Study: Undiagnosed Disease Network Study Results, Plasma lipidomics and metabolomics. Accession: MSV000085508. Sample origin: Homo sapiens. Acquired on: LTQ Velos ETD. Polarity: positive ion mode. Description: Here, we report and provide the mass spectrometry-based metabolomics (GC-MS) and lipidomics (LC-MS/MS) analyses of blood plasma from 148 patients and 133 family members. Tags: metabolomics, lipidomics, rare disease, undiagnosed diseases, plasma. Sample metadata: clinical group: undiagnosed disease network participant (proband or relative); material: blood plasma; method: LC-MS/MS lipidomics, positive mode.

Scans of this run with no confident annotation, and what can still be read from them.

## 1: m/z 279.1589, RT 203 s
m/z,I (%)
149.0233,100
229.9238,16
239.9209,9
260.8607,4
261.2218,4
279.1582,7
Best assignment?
Likely formula C16H22O4 ([M+H]+, ion C16H23O4+). Class: Benzene and substituted derivatives. Estimated probability 0.85.
Chance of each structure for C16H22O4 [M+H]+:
  Dibutyl phthalate, CCCCOC(=O)c1ccccc1C(=O)OCCCC 0.30
  MEHP, CCCCC(CC)COC(=O)c1ccccc1C(=O)O 0.11
  Diisobutyl phthalate, CC(C)COC(=O)c1ccccc1C(=O)OCC(C)C 0.10
  Octyl hydrogen phthalate, CCCCCCCCOC(=O)c1ccccc1C(=O)O 0.06
  not listed 0.43

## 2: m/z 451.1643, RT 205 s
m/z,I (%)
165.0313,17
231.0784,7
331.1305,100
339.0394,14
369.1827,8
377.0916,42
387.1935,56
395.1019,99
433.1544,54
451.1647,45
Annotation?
Formula candidates: C19H33O8P2+ 0.36. Losses from the precursor: H2O to 433.1544, C4H8 to 395.1019.

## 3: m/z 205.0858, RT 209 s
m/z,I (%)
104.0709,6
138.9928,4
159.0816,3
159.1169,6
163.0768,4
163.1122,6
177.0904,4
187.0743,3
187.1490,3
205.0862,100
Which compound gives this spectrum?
Ion formula probably C12H13O3+. A better scan would help confirm this.

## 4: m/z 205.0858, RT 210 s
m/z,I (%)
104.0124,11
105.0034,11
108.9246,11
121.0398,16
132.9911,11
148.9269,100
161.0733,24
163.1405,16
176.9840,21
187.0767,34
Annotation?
Ion formula probably C12H13O3+. A better scan would help confirm this. Some main peaks are unassigned, so the spectrum may be mixed.

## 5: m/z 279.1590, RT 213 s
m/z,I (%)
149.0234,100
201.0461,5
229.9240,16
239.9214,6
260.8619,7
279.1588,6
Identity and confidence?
Likely formula C16H22O4 ([M+H]+, ion C16H23O4+). Class: Benzene and substituted derivatives. Estimated probability 0.91.
Chance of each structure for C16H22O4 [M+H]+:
  Dibutyl phthalate, CCCCOC(=O)c1ccccc1C(=O)OCCCC 0.30
  Diisobutyl phthalate, CC(C)COC(=O)c1ccccc1C(=O)OCC(C)C 0.08
  MEHP, CCCCC(CC)COC(=O)c1ccccc1C(=O)O 0.05
  Octyl hydrogen phthalate, CCCCCCCCOC(=O)c1ccccc1C(=O)O 0.05
  not listed 0.52

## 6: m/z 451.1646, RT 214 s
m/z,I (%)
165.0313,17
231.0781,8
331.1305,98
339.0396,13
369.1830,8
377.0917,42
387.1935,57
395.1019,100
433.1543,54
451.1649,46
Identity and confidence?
Formula candidates: C19H33O8P2+ 0.21. Losses from the precursor: H2O to 433.1543, C4H8 to 395.1019.

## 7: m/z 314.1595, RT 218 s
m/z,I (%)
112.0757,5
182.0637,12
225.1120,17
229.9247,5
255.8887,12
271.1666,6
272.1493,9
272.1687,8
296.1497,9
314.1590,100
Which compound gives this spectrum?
The ion is C15H24NO6+. A better scan would help confirm this.

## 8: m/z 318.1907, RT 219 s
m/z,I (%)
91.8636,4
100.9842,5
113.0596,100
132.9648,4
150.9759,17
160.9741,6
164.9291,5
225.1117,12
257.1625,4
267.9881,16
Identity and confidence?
Ion formula probably C15H28NO6+. A better scan would help confirm this. Estimated probability 0.83.

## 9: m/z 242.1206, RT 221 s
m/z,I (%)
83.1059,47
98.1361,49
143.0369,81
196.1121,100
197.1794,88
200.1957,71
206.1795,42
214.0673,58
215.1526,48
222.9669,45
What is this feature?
Ion formula probably C12H20NO2S+. A better scan would help confirm this. Some main peaks are unassigned, so the spectrum may be mixed.

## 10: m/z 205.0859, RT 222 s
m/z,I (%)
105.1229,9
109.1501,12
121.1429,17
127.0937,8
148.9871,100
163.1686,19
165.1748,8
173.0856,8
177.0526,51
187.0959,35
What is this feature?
Ion formula probably C12H13O3+. A better scan would help confirm this. Some main peaks are unassigned, so the spectrum may be mixed.

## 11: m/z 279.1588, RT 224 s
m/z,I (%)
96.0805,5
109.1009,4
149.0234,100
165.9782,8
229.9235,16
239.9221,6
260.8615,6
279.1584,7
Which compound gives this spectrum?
Likely formula C16H22O4 ([M+H]+, ion C16H23O4+). Class: Benzene and substituted derivatives. A better scan would help confirm this. Estimated probability 0.77.
Chance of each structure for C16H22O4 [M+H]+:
  Octyl hydrogen phthalate, CCCCCCCCOC(=O)c1ccccc1C(=O)O 0.22
  Diisobutyl phthalate, CC(C)COC(=O)c1ccccc1C(=O)OCC(C)C 0.06
  Dibutyl phthalate, CCCCOC(=O)c1ccccc1C(=O)OCCCC 0.05
  not listed 0.67

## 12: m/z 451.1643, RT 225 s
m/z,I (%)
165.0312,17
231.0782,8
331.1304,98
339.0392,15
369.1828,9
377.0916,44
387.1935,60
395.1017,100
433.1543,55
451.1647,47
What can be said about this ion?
Formula candidates: C19H33O8P2+ 0.36. Losses from the precursor: H2O to 433.1543, C4H8 to 395.1017.

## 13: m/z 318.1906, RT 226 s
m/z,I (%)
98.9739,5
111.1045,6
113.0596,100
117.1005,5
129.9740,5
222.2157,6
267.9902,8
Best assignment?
Ion formula probably C15H28NO6+. Estimated probability 0.66.

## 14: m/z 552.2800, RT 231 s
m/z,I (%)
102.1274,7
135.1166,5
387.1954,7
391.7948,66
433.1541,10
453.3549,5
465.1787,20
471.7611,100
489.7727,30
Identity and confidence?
Low-mass fragments fit 135.1166 C10H15+, 102.1274 C6H16N+.

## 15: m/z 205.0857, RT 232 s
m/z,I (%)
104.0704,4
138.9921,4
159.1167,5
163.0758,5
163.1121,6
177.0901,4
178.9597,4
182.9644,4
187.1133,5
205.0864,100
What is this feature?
Ion formula probably C12H13O3+. A better scan would help confirm this.

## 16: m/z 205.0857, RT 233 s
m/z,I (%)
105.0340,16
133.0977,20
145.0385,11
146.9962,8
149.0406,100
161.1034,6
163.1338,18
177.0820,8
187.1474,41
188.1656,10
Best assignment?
The ion is C12H13O3+. A better scan would help confirm this. Some main peaks are unassigned, so the spectrum may be mixed.

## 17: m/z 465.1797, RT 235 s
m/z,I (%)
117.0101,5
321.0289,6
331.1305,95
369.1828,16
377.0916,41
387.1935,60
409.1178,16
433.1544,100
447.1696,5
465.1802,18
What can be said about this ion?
Formula candidates: C20H35O8P2+ 0.56. Top candidate: [M+H]+ of C20H34O8P2. Losses from the precursor: CH4O to 433.1544, C4H8 to 409.1178.

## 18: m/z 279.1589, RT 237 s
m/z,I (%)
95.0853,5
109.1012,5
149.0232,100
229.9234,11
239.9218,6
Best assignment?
Tentatively Dibutyl phthalate, CCCCOC(=O)c1ccccc1C(=O)OCCCC or a related isomer (C16H22O4, [M+H]+). Class: Benzene and substituted derivatives. Estimated probability 0.51.
Chance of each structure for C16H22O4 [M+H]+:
  Dibutyl phthalate, CCCCOC(=O)c1ccccc1C(=O)OCCCC 0.51
  Diisobutyl phthalate, CC(C)COC(=O)c1ccccc1C(=O)OCC(C)C 0.07
  MEHP, CCCCC(CC)COC(=O)c1ccccc1C(=O)O 0.05
  not listed 0.37

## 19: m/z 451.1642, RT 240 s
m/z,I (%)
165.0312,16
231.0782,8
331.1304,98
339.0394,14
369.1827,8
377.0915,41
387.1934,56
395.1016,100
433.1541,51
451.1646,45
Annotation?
Formula candidates: C19H33O8P2+ 0.52. Top candidate: [M+H]+ of C19H32O8P2. Losses from the precursor: H2O to 433.1541, C4H8 to 395.1016.

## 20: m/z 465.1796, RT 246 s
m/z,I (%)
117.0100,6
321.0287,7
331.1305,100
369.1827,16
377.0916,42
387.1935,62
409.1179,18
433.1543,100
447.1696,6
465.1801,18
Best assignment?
Formula candidates: C20H35O8P2+ 0.61. Top candidate: [M+H]+ of C20H34O8P2. Losses from the precursor: CH4O to 433.1543, C4H8 to 409.1179.

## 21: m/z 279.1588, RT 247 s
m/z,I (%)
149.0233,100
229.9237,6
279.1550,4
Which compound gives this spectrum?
Likely formula C16H22O4 ([M+H]+, ion C16H23O4+). Class: Benzene and substituted derivatives. Estimated probability 0.91.
Chance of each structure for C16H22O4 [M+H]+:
  Dibutyl phthalate, CCCCOC(=O)c1ccccc1C(=O)OCCCC 0.30
  Diisobutyl phthalate, CC(C)COC(=O)c1ccccc1C(=O)OCC(C)C 0.08
  MEHP, CCCCC(CC)COC(=O)c1ccccc1C(=O)O 0.05
  Octyl hydrogen phthalate, CCCCCCCCOC(=O)c1ccccc1C(=O)O 0.05
  not listed 0.52

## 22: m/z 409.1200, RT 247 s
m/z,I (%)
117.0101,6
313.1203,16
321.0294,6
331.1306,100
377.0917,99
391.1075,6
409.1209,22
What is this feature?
Likely metal adduct ion. Estimated probability 0.80.

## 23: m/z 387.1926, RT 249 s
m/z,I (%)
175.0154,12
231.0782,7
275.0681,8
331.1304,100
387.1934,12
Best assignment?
Formula candidates: C19H32O6P+ 0.51. Losses from the precursor: C4H8 to 331.1304.

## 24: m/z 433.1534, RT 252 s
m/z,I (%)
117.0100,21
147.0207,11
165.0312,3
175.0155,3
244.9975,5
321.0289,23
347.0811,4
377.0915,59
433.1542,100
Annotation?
Ion formula probably C19H31O7P2+. Estimated probability 0.54.
Chance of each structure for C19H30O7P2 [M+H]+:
  CC(C)(C)c1ccc(OP2(=O)OCC3(COP(=O)(O)C3)CO2)c(C(C)(C)C)c1 (in silico) 0.16
  not listed 0.84

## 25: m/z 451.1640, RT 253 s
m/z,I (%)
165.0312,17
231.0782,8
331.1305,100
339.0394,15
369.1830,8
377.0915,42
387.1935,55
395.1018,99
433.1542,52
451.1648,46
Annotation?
Formula candidates: C19H33O8P2+ 0.53. Top candidate: [M+H]+ of C19H32O8P2. Losses from the precursor: H2O to 433.1542, C4H8 to 395.1018.

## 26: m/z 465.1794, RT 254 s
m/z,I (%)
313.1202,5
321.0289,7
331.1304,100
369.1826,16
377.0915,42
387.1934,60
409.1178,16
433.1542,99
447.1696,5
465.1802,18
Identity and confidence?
Formula candidates: C20H35O8P2+ 0.66. Top candidate: [M+H]+ of C20H34O8P2. Losses from the precursor: CH4O to 433.1542, C4H8 to 409.1178.

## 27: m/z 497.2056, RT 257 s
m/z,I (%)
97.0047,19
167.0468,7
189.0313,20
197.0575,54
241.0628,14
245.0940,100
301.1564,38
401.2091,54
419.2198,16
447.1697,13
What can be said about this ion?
Ion formula probably C21H39O9P2+. Estimated probability 0.51.

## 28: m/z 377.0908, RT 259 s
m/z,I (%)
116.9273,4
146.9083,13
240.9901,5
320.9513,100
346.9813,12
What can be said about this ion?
Reads as calcium adduct ion (CaC17H21O7+). A better scan would help confirm this. Estimated probability 0.77.

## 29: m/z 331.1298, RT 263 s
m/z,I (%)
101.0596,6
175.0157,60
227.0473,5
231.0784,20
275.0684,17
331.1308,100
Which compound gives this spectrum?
Ion formula probably C15H24O6P+. Estimated probability 0.50.
Chance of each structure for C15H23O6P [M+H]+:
  CCCCOP(=O)(OCC1(CO)COC1)Oc1ccccc1 (in silico) 0.15
  not listed 0.85

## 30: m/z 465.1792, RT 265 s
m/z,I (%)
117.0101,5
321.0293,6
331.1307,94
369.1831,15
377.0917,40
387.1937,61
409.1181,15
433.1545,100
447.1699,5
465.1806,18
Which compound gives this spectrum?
Formula candidates: C20H35O8P2+ 0.65. Top candidate: [M+H]+ of C20H34O8P2. Losses from the precursor: CH4O to 433.1545, C4H8 to 409.1181.

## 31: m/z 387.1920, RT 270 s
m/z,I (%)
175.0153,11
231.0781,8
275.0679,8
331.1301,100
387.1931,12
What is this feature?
Formula candidates: C19H32O6P+ 0.57; C24H28NaO3+ 0.09. Losses from the precursor: C4H8 to 331.1301.

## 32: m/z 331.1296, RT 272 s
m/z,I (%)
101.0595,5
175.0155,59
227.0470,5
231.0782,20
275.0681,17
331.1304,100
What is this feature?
Ion formula probably C15H24O6P+. Estimated probability 0.50.
Chance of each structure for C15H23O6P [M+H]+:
  CCCCOP(=O)(OCC1(CO)COC1)Oc1ccccc1 (in silico) 0.15
  not listed 0.85

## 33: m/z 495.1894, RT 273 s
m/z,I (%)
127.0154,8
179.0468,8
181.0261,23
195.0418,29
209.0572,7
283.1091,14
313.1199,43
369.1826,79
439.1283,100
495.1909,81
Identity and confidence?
Formula candidates: C21H37O9P2+ 0.83. Top candidate: [M+H]+ of C21H36O9P2. Losses from the precursor: C4H8 to 439.1283.

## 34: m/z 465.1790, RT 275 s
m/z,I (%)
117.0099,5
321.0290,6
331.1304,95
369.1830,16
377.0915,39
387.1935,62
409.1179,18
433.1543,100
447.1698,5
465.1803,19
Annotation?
Formula candidates: C20H35O8P2+ 0.66. Top candidate: [M+H]+ of C20H34O8P2. Losses from the precursor: CH4O to 433.1543, C4H8 to 409.1179.
